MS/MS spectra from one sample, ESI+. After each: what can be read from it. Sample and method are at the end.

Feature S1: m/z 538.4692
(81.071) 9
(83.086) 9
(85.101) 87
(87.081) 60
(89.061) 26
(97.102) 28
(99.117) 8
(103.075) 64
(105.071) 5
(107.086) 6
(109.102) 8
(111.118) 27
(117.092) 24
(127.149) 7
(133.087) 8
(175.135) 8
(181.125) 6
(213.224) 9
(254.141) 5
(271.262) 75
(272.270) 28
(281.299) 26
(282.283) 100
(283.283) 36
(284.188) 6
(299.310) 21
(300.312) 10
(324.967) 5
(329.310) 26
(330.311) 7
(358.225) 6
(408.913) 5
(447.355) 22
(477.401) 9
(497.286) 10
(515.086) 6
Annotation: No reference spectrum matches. No confident formula. Low-mass fragments fit 103.075 C5H11O2+, 87.081 C5H11O+, 85.101 C6H13+. Eluted at 360 s.

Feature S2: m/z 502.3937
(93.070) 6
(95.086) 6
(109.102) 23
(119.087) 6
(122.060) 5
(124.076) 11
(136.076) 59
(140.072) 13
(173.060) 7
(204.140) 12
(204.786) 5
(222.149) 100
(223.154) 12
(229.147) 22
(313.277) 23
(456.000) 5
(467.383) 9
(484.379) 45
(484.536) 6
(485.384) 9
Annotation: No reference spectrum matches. No confident formula. Low-mass fragments fit 136.076 C8H10NO+, 124.076 C7H10NO+, 93.070 C7H9+. Eluted at 357 s.

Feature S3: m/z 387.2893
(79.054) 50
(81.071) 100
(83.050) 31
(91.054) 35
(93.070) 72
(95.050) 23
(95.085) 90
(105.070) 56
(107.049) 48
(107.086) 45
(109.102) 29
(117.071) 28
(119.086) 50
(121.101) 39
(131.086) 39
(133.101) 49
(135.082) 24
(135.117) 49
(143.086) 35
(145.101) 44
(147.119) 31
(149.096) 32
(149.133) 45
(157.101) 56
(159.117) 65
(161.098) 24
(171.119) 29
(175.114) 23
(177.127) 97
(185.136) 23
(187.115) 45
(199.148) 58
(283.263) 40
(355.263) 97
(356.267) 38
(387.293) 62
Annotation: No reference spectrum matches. No confident formula. Neutral losses: CH4O to 355.263. Low-mass fragments fit 159.117 C12H15+, 95.085 C7H11+, 93.070 C7H9+. Eluted at 348 s.

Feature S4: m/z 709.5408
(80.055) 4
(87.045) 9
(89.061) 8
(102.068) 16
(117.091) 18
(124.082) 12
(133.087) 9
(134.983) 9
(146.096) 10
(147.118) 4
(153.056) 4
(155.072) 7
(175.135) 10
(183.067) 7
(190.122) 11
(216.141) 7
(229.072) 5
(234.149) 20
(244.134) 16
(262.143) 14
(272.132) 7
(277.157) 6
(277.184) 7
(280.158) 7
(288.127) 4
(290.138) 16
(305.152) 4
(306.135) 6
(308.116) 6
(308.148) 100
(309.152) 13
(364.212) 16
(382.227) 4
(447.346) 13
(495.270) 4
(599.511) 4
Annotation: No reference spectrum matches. No confident formula. Low-mass fragments fit 146.096 C10H12N+, 117.091 C6H13O2+, 89.061 C4H9O2+. Eluted at 366 s.

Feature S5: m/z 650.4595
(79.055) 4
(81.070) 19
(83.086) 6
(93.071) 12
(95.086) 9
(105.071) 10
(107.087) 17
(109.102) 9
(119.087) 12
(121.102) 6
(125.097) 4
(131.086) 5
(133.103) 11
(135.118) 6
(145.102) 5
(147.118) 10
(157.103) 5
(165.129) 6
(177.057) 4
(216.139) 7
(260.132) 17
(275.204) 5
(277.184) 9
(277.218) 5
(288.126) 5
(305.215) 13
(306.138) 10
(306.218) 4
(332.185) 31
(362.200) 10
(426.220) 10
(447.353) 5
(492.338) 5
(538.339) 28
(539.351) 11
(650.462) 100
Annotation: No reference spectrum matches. No confident formula. Low-mass fragments fit 109.102 C8H13+, 95.086 C7H11+, 81.070 C6H9+. Eluted at 363 s.

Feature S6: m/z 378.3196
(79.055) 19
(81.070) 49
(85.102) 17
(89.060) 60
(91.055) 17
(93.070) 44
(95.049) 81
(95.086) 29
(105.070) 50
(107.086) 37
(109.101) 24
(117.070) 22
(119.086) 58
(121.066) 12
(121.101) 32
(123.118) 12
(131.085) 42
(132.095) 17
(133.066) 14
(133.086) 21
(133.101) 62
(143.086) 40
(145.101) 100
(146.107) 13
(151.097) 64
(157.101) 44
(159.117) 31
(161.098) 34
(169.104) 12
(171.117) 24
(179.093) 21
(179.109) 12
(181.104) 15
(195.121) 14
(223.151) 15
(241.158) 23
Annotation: C20H44NO5+; most likely C20H40O5 as [M+NH4]+. No structure assigned. This scan alone may not settle the call. Eluted at 345 s.
Ranked candidates for C20H40O5 [M+NH4]+: CCCCCCCCCCCCCOCCOCCOCCOC=O (in silico) (0.14); not listed (0.86)

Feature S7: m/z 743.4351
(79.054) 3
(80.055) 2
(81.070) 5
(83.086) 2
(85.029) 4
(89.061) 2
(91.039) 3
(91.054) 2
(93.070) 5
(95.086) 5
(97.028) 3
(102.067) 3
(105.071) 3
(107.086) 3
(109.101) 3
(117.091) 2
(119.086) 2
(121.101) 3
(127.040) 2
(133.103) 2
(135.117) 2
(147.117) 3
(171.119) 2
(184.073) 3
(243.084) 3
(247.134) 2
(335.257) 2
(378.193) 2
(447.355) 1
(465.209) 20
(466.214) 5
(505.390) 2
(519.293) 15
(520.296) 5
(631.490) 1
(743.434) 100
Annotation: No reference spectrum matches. No confident formula. Low-mass fragments fit 95.086 C7H11+, 93.070 C7H9+, 81.070 C6H9+. Eluted at 335 s.

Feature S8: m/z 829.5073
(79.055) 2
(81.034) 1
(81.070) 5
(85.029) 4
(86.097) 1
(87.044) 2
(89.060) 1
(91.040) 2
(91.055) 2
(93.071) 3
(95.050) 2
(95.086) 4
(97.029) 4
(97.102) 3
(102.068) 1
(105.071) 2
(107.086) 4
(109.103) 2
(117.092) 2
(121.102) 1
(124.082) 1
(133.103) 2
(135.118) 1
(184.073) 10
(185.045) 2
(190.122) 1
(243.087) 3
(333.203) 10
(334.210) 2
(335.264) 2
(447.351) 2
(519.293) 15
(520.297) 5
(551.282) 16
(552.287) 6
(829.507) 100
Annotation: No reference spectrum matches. No confident formula. Low-mass fragments fit 107.086 C8H11+, 95.086 C7H11+, 81.070 C6H9+. Eluted at 335 s.

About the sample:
Organism: Zea mays
Mass spectrometer: Q-Exactive
Preparation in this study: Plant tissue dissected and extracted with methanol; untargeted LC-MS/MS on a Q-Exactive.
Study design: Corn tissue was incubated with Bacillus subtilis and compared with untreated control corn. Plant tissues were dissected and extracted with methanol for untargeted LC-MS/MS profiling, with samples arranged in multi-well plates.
Material: corn plant tissue
Extract: methanol
Treatment: untreated control
Title: Corn-Bacillus Interaction V
